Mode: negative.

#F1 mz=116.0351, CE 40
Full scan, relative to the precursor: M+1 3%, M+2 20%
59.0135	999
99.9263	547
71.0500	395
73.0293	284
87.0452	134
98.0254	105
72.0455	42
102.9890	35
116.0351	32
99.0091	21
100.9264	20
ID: Likely formula C4H7NO3 ([M-H]-, ion C4H6NO3-). RT = 289 s.
Assigned peaks: 59.0135 C2H3O2- (loss of C2H3NO) | 72.0455 C3H6NO- (loss of CO2) | 73.0293 C3H5O2- (loss of HNCO) | 98.0254 C4H4NO2- (loss of H2O) | 116.0351 precursor
Ranked candidates for C4H7NO3 [M-H]-: Succinamic acid, NC(=O)CCC(=O)O 0.30 | 4-hydroxy-5-methyl-1,3-oxazolidin-2-one, CC1OC(=O)NC1O 0.05 | other 0.65

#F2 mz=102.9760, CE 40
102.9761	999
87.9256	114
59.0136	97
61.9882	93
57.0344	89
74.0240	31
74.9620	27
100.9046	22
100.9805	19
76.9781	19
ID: No confident formula. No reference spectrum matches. The spectrum may be mixed. RT = 289 s

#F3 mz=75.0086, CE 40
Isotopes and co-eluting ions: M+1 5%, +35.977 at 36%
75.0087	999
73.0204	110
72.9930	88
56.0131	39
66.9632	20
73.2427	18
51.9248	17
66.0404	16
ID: Ion formula probably C2H3O3-. RT = 287 s

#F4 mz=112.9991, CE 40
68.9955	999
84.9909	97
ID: Likely formula C3H2N2O3 ([M-H]-, ion C3HN2O3-). Some main peaks are unassigned, so the spectrum may be mixed. The spectrum may be mixed. RT = 287 s

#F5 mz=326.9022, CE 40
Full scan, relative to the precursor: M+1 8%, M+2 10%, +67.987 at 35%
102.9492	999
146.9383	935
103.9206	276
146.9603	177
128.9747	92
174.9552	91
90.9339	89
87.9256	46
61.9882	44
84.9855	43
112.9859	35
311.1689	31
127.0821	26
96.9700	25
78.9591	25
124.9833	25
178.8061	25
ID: Reads as inorganic or metal-containing ion. RT = 290 s

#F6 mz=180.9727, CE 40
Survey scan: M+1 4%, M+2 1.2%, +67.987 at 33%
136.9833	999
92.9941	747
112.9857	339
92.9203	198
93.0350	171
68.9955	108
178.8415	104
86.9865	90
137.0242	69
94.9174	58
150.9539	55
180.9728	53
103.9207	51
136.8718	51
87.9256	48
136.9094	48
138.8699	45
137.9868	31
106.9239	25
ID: Reads as inorganic or metal-containing ion. RT = 292 s

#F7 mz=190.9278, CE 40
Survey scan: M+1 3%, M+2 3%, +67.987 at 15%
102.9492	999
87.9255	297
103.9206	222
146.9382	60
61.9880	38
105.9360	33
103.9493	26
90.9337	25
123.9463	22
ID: Reads as inorganic or metal-containing ion. RT = 290 s

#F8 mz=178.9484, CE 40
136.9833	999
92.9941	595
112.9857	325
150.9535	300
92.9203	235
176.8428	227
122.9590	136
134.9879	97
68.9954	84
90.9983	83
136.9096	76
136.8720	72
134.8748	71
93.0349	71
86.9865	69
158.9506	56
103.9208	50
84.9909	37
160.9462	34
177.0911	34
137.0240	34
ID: Reads as inorganic or metal-containing ion. The spectrum may be mixed. RT = 292 s

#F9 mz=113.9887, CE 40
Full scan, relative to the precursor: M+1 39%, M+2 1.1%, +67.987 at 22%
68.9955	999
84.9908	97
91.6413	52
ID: [M-H]- of C2HF3O2, probably Trifluoroacetic acid, O=C(O)C(F)(F)F. What was isolated is the M+1 isotope of that ion. RT = 290 s

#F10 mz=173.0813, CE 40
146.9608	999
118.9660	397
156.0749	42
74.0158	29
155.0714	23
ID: Ion formula C8H13O4-; adduct and structure open. This scan alone may not settle the call. Some main peaks are unassigned, so the spectrum may be mixed. The spectrum may be mixed. RT = 288 s

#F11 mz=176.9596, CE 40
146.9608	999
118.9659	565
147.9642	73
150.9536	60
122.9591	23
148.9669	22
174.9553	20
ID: Reads as inorganic or metal-containing ion. The spectrum may be mixed. RT = 290 s

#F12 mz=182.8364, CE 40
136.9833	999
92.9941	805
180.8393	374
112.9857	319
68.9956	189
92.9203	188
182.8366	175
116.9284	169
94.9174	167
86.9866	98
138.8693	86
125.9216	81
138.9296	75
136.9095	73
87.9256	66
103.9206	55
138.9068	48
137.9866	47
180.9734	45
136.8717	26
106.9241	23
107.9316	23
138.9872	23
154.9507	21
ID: Reads as inorganic or metal-containing ion. The spectrum may be mixed. RT = 288 s

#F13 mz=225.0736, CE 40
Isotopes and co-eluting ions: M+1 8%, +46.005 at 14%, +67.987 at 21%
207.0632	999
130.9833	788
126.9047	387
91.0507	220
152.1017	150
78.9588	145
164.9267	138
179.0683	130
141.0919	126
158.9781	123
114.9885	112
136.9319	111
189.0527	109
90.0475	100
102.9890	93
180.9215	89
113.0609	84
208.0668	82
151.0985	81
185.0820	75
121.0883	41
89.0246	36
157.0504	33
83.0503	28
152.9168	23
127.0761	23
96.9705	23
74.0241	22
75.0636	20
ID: Ion formula C9H14NaO5-; adduct and structure open. Another ion of the same compound would help confirm this. Some main peaks are unassigned, so the spectrum may be mixed. RT = 289 s

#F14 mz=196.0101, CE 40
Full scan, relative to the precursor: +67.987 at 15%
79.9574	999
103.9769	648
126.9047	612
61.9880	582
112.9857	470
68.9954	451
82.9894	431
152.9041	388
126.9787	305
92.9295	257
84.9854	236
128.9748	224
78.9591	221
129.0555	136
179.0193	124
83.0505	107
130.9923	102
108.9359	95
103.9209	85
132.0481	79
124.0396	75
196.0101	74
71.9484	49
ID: Reads as inorganic or metal-containing ion. RT = 288 s

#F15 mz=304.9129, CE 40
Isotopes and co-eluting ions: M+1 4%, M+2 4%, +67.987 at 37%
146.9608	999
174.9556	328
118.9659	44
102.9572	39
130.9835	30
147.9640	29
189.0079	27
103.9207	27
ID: Reads as inorganic or metal-containing ion. RT = 287 s

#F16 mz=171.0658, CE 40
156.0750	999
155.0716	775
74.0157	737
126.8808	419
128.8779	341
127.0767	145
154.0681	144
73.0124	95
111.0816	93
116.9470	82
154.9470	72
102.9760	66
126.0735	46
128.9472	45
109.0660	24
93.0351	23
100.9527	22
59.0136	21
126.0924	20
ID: No confident formula. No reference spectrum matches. The spectrum may be mixed. RT = 288 s

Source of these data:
Source: Caenorhabditis elegans
Preparation in this study: Pooled samples resuspended in 120 uL water; HSS T3 UPLC, water/acetonitrile with 0.1% formic acid gradient; Q Exactive Orbitrap, positive and negative, 70-1000 m/z, data-dependent MS/MS.
Treatment: heat shock
Method: negative mode
Fraction: 4-4.5 min
This injection: fractionation: fraction 4-4.5 min
Data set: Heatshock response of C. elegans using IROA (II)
